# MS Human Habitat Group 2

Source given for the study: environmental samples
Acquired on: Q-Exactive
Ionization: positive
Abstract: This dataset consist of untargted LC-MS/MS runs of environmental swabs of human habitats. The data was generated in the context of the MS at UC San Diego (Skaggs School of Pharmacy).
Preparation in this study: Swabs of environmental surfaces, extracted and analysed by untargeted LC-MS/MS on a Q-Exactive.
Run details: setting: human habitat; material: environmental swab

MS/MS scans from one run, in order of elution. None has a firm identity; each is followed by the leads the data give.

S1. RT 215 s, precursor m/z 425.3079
strong (>30%): 117.091 [C6H13O2+]
medium (5-30%): 85.065 [C5H9O+] 99.044 [C5H7O2+] 107.086 [C8H11+] 109.065 [C7H9O+] 123.044 [C7H7O2+] 125.096 [C8H13O+] 149.023 151.039 [C8H7O3+] 175.133 [C9H19O3+]
Which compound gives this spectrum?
Likely PPG (7), CC(O)COC(C)COC(C)COC(C)COC(C)COC(C)COC(C)CO or a close isomer (C21H44O8, [M+H]+). Class: Organooxygen compounds.
Chance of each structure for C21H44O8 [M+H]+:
  0.33 PPG (7), CC(O)COC(C)COC(C)COC(C)COC(C)COC(C)COC(C)CO
  0.05 OCCCOCCCOCCCOCCCOCCCOCCCOCCCO
  0.04 CC(O)COCC(C)OCC(C)OCC(C)OCC(C)OCC(C)OCC(C)O
  0.58 something else

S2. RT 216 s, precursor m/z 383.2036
strong (>30%): 99.044 [C5H7O2+] 282.242
medium (5-30%): 95.086 [C7H11+] 97.065 [C6H9O+] 107.086 [C8H11+] 109.065 [C7H9O+] 123.081 [C8H11O+] 125.096 [C8H13O+] 153.055 [C8H9O3+] 323.090
What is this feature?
Best ion formula, uncertain: C18H32NaO7+. This spectrum alone may not be enough to confirm it.
Chance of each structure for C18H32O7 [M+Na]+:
  0.43 Tributyl citrate, CCCCOC(=O)CC(O)(CC(=O)OCCCC)C(=O)OCCCC
  0.57 something else

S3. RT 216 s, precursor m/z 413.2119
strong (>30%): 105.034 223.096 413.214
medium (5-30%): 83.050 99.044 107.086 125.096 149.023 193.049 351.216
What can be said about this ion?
By mass alone: 125.096 C8H13O+, 107.086 C8H11+, 99.044 C5H7O2+, 83.050 C5H7O+. Ranked ion formulas (unconfirmed): C16H33N2O10+ (95% of fragment height).
